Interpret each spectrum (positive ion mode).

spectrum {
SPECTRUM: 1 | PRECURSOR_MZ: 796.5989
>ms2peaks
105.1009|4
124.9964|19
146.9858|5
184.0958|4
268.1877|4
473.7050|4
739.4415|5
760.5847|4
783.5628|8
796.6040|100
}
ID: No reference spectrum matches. No confident formula. Small ions: 105.1009 C4H13N2O+. RT 22.4 min.

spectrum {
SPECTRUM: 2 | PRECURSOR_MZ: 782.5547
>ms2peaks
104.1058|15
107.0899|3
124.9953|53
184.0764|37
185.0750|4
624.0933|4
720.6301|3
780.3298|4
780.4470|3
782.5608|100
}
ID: Tentative composition C44H79NO8P+. What was isolated is the M+2 isotope of that ion. RT 23.7 min.

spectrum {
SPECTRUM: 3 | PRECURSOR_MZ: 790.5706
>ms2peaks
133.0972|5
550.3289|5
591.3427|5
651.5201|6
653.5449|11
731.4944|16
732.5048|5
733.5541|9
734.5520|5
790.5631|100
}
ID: Tentative composition C46H81NO7P+. Another ion of the same compound would help confirm this. RT 23.3 min.

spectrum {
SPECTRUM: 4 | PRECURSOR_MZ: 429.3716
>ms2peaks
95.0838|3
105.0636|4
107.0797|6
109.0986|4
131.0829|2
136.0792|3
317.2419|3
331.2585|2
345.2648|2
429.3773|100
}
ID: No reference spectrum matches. No confident formula. Small ions: 107.0797 C3H11N2O2+. RT 26.0 min.

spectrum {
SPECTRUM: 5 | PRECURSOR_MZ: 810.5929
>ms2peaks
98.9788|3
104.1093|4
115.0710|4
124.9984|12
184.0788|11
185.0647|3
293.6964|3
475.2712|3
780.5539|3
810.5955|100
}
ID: Tentatively the lipid PC 38:4 (C46H84NO8P, [M+H]+). RT 24.6 min.

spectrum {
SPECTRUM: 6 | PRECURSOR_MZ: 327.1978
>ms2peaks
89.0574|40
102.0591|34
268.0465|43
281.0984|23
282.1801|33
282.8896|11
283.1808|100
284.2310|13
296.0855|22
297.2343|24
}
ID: Tentative composition C14H31O8+. A better scan would help confirm this. Some main peaks are unassigned, so the spectrum may be mixed. RT 24.7 min.

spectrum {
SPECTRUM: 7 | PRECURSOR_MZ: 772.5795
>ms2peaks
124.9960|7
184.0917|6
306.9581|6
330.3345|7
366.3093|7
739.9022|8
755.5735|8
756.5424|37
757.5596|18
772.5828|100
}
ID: Tentative composition C43H83NO8P+. A better scan would help confirm this. RT 24.3 min.

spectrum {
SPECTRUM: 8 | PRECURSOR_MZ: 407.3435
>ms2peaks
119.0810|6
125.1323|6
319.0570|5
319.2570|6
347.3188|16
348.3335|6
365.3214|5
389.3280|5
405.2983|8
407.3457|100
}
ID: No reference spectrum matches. No confident formula. Small ions: 125.1323 C9H17+. RT 26.0 min.

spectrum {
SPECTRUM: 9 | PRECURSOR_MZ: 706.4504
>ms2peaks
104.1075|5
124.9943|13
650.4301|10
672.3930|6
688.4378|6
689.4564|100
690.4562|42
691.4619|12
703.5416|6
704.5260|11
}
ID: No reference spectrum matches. Tentative formulas, best first: C36H68NO10S+ 0.09. Small ions: 104.1075 C5H14NO+. RT 24.2 min.

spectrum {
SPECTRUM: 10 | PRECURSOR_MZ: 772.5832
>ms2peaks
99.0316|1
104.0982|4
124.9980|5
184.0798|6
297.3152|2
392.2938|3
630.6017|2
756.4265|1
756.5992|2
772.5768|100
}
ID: Tentative composition C43H83NO8P+. RT 23.6 min.

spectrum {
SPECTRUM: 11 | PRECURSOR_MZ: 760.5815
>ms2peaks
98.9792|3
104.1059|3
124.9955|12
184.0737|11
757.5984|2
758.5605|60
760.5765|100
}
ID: Ion formula C42H83NO8P+; adduct and structure open. RT 23.5 min.

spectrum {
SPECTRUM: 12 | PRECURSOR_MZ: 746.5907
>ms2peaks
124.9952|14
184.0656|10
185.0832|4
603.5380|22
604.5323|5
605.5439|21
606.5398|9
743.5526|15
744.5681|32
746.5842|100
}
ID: Tentative composition C45H80NO7+. Confidence 0.78. RT 23.3 min.
Peak assignments: 603.5380: C39H71O4+ | 604.5323: C38H70NO4+ | 605.5439: C39H73O4+ | 606.5398: C38H72NO4+ | 746.5842: precursor

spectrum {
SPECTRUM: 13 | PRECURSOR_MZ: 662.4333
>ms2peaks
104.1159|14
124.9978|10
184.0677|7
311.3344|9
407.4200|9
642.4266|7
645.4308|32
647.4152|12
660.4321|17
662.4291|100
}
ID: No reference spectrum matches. No confident formula. Mass differences fit HF to 642.4266. RT 23.7 min.

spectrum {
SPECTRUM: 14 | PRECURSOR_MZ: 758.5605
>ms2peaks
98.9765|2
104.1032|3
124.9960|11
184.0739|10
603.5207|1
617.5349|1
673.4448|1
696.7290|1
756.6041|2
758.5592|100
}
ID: Ion formula C42H81NO8P+; adduct and structure open. RT 23.5 min.

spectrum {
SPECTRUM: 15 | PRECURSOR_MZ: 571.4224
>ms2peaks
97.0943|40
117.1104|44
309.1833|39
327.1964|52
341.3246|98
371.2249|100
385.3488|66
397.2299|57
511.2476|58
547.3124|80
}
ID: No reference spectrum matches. No confident formula. RT 22.5 min.

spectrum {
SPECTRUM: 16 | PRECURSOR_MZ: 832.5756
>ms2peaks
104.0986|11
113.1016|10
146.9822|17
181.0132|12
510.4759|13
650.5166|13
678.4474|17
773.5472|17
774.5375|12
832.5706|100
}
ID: Probably PC 38:4, C46H84NO8P, as [M+Na]+. Another ion of the same compound would help confirm this. Confidence 0.84. RT 22.2 min.
Peak assignments: 181.0132: C8H5O5+ | 832.5706: precursor

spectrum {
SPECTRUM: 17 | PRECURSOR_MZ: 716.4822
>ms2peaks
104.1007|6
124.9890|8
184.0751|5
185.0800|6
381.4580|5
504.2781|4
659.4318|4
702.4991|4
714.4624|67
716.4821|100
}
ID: Tentative composition C38H71NO9P+. RT 22.2 min.

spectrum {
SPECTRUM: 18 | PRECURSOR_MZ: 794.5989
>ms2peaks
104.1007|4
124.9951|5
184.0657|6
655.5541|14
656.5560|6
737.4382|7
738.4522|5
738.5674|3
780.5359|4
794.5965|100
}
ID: Tentative composition C46H85NO7P+. A better scan would help confirm this. RT 24.0 min.

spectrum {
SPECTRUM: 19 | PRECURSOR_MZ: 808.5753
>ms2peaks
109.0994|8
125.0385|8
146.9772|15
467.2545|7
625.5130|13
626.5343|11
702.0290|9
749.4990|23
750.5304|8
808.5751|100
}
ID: Tentative composition C44H84NNaO8P+. Another ion of the same compound would help confirm this. RT 29.1 min.

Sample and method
Species: Homo sapiens
Mass spectrometer: micrOTOF-Q II
Preparation in this study: Venous blood extracted with acetonitrile-methanol (1:1); reverse phase C18 LC, electrospray positive mode on a micrOTOF-Q II.
Method: reverse phase C18, ESI positive, micrOTOF-Q II
Clinical group: COVID-19 (SARS-CoV-2), hospitalized
Material: blood
Extract: acetonitrile-methanol (1:1)
Dataset: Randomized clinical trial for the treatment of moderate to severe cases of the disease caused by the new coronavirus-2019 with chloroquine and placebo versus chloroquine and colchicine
